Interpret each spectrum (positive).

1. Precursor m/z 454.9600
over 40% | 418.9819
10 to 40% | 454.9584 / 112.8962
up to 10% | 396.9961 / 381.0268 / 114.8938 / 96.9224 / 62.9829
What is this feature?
Reads as inorganic or metal-containing ion. Retention 47 s.

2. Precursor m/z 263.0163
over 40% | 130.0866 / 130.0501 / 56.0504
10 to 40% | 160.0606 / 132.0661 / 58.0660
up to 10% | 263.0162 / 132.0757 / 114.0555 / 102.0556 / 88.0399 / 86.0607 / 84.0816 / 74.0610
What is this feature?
Not annotated. Retention 61 s.

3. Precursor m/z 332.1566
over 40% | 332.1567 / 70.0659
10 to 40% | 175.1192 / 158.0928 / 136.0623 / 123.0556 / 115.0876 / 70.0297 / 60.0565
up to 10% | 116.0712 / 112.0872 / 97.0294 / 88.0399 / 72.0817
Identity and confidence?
No annotation. Retention 71 s.

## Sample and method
Sample origin: Mus musculus domesticus
Instrument: Q Exactive
Study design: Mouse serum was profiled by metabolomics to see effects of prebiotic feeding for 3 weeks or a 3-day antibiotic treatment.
Material: serum
Title: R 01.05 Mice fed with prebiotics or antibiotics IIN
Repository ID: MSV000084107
